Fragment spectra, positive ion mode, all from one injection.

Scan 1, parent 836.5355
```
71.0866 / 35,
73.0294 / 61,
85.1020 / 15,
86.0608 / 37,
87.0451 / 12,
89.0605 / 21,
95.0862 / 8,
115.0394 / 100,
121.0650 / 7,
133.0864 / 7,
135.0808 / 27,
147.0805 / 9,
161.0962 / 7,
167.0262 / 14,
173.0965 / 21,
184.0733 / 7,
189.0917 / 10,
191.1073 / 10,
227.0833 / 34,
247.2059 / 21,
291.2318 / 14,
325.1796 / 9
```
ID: By mass alone: 135.0808 C9H11O+, 133.0864 C6H13O3+, 121.0650 C8H9O+, 115.0394 C5H7O3+, 95.0862 C7H11+, 89.0605 C4H9O2+, 86.0608 C4H8NO+, 85.1020 C6H13+, 73.0294 C3H5O2+. Possible markers: 89.0605 (polyethylene glycol unit). Retention 15.6 min.

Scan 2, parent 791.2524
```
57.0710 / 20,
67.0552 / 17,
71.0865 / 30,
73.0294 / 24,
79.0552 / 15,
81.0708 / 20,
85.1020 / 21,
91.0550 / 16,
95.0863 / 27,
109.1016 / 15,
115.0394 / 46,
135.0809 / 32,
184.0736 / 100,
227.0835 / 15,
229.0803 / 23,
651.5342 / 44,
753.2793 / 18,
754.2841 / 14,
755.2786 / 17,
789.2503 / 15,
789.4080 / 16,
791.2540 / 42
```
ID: Neutral losses: HCl to 755.2786. By mass alone: 135.0809 C9H11O+, 115.0394 C5H7O3+, 109.1016 C8H13+, 95.0863 C7H11+, 91.0550 C7H7+, 85.1020 C6H13+, 81.0708 C6H9+, 79.0552 C6H7+. Possible markers: 91.0550 (benzyl or tropylium). Retention 15.6 min.

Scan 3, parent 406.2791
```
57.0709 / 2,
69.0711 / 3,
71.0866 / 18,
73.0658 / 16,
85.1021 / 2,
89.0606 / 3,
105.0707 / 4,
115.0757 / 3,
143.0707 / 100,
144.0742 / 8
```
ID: Formula candidates: C20H40NO7+ 0.33. Retention 16.1 min.

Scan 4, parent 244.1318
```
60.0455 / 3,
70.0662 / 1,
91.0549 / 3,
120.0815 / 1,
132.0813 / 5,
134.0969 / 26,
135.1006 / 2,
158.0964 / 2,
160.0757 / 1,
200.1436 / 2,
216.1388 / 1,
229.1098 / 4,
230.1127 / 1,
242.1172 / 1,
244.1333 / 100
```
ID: C15H18NO2+; most likely C15H17NO2 as [M+H]+. No structure assigned. Retention 16.2 min.
Fragment ions: 244.1333: precursor; 229.1098: C14H15NO2+•; 200.1436: C14H18N+; 158.0964: C11H12N+; 134.0969: C9H12N+; 132.0813: C9H10N+; 120.0815: C8H10N+; 91.0549: C7H7+; 70.0662: C4H8N+; 60.0455: C2H6NO+

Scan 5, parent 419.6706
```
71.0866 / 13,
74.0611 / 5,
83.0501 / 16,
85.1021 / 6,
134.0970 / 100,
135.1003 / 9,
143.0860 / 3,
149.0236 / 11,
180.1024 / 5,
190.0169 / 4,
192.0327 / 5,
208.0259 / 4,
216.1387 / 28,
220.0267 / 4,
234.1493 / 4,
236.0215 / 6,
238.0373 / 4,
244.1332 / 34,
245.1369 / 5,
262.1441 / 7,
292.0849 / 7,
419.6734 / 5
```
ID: By mass alone: 134.0970 C9H12N+, 85.1021 C6H13+, 83.0501 C5H7O+. Retention 16.2 min.

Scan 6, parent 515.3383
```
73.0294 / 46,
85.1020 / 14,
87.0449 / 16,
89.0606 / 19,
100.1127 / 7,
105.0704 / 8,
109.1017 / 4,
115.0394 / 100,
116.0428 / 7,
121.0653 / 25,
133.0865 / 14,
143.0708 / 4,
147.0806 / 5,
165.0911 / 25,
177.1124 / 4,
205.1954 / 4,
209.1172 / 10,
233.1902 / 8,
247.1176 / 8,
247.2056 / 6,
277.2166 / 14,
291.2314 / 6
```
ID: By mass alone: 133.0865 C6H13O3+, 121.0653 C8H9O+, 115.0394 C5H7O3+, 105.0704 C8H9+, 100.1127 C6H14N+, 89.0606 C4H9O2+, 87.0449 C4H7O2+, 85.1020 C6H13+. Possible markers: 89.0606 (polyethylene glycol unit). Retention 15.7 min.

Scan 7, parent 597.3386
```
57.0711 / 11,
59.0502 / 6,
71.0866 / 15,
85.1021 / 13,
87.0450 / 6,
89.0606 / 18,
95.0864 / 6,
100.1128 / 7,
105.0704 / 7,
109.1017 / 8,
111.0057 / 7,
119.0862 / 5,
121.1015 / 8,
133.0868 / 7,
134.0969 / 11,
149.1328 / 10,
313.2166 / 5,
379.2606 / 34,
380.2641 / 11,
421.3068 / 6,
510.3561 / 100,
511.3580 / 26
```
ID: By mass alone: 149.1328 C11H17+, 134.0969 C9H12N+, 133.0868 C6H13O3+, 121.1015 C9H13+, 119.0862 C9H11+, 109.1017 C8H13+, 105.0704 C8H9+, 100.1128 C6H14N+, 95.0864 C7H11+, 89.0606 C4H9O2+, 87.0450 C4H7O2+, 85.1021 C6H13+. Possible markers: 89.0606 (polyethylene glycol unit). Retention 16.0 min.

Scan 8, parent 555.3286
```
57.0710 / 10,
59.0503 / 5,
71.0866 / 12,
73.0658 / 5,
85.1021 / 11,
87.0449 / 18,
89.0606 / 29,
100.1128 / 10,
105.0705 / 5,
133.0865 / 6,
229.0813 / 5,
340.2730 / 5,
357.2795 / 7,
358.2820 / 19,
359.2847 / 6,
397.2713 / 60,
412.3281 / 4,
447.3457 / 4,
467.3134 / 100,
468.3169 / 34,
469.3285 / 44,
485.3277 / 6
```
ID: Ion formula probably C31H48NaO7+. Another ion of the same compound would help confirm this. Retention 15.9 min.
Fragment ions: 485.3277: C30H45O5+; 469.3285: C28H46NaO4+; 467.3134: C28H44NaO4+; 397.2713: C24H38NaO3+; 357.2795: C24H37O2+; 105.0705: C8H9+; 87.0449: C4H7O2+; 85.1021: C6H13+; 73.0658: C4H9O+; 71.0866: C5H11+; 59.0503: C3H7O+; 57.0710: C4H9+

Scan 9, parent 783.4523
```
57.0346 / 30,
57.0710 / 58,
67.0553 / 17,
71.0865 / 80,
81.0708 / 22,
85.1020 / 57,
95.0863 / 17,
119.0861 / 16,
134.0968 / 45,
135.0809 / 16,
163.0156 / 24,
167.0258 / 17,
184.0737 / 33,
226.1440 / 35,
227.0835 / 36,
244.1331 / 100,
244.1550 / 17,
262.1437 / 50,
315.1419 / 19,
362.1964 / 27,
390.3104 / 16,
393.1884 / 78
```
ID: By mass alone: 135.0809 C9H11O+, 134.0968 C9H12N+, 119.0861 C9H11+, 95.0863 C7H11+, 85.1020 C6H13+, 81.0708 C6H9+. Retention 16.0 min.

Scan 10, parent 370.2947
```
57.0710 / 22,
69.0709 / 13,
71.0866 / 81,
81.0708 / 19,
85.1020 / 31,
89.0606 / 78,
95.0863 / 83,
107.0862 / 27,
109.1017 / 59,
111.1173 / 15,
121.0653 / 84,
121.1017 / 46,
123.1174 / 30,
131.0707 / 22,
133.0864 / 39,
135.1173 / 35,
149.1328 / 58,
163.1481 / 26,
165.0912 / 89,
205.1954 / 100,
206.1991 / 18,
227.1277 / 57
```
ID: C21H40NO4+; most likely C21H36O4 as [M+NH4]+. No structure assigned. Retention 15.9 min.
Fragment ions: 227.1277: C12H19O4+; 205.1954: C15H25+; 165.0912: C10H13O2+; 163.1481: C12H19+; 149.1328: C11H17+; 135.1173: C10H15+; 131.0707: C6H11O3+; 123.1174: C9H15+; 121.1017: C9H13+; 121.0653: C8H9O+; 111.1173: C8H15+; 109.1017: C8H13+; 107.0862: C8H11+; 95.0863: C7H11+; 85.1020: C6H13+; 81.0708: C6H9+; 71.0866: C5H11+; 69.0709: C5H9+; 57.0710: C4H9+

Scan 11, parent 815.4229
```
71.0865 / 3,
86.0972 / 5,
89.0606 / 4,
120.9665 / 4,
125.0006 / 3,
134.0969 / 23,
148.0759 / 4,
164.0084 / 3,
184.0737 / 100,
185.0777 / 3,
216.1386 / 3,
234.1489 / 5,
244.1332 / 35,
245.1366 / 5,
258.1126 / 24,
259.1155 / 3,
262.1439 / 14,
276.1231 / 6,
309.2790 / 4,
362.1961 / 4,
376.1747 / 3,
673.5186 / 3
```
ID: By mass alone: 134.0969 C9H12N+, 86.0972 C5H12N+. Retention 16.0 min.

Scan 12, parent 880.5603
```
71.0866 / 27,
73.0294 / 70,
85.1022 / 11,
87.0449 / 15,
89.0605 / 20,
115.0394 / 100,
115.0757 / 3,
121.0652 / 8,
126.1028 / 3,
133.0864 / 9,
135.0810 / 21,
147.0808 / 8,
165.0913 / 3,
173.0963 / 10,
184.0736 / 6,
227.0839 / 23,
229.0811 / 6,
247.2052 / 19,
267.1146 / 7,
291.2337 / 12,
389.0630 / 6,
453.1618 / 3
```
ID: By mass alone: 135.0810 C9H11O+, 133.0864 C6H13O3+, 121.0652 C8H9O+, 115.0394 C5H7O3+, 89.0605 C4H9O2+, 87.0449 C4H7O2+, 85.1022 C6H13+. Possible markers: 89.0605 (polyethylene glycol unit). Retention 15.6 min.

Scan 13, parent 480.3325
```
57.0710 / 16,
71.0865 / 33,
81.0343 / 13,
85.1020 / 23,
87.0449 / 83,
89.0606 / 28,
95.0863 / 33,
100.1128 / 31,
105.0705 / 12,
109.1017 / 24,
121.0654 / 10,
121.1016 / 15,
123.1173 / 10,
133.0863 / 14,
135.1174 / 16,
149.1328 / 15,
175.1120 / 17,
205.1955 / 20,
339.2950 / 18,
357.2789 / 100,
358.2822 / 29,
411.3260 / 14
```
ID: Ion formula probably C27H46NO6+. Retention 15.9 min.
Fragment ions: 357.2789: C24H37O2+; 205.1955: C15H25+; 175.1120: C12H15O+; 149.1328: C11H17+; 135.1174: C10H15+; 123.1173: C9H15+; 121.1016: C9H13+; 121.0654: C8H9O+; 109.1017: C8H13+; 105.0705: C8H9+; 95.0863: C7H11+; 87.0449: C4H7O2+; 85.1020: C6H13+; 81.0343: C5H5O+; 71.0865: C5H11+; 57.0710: C4H9+

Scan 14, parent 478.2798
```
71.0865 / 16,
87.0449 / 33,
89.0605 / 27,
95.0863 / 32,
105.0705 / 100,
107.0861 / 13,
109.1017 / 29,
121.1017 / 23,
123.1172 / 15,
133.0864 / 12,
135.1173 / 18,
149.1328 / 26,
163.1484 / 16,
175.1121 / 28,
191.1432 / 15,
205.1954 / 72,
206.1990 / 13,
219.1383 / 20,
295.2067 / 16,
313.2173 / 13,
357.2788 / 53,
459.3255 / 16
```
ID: Ion formula probably C26H40NO7+. Retention 15.7 min.
Fragment ions: 357.2788: C24H37O2+; 313.2173: C21H29O2+; 295.2067: C21H27O+; 219.1383: C14H19O2+; 205.1954: C15H25+; 191.1432: C13H19O+; 175.1121: C12H15O+; 163.1484: C12H19+; 149.1328: C11H17+; 135.1173: C10H15+; 123.1172: C9H15+; 121.1017: C9H13+; 109.1017: C8H13+; 107.0861: C8H11+; 105.0705: C8H9+; 95.0863: C7H11+; 87.0449: C4H7O2+; 71.0865: C5H11+

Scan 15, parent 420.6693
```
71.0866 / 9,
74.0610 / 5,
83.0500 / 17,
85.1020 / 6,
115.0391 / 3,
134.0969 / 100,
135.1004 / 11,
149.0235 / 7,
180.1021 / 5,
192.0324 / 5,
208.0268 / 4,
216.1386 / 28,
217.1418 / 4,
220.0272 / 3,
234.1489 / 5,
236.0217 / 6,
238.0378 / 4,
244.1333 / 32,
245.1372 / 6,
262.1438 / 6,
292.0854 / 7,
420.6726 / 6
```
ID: By mass alone: 134.0969 C9H12N+, 85.1020 C6H13+, 83.0500 C5H7O+. Retention 16.1 min.

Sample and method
Sample origin: Fusarium fujikuroi
MS platform: Q Exactive
Medium: high-nitrogen ICI medium (60 mM NH4NO3)
Treatment: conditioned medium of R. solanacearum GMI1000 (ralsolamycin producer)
Material: culture extract
Title: Fusarium
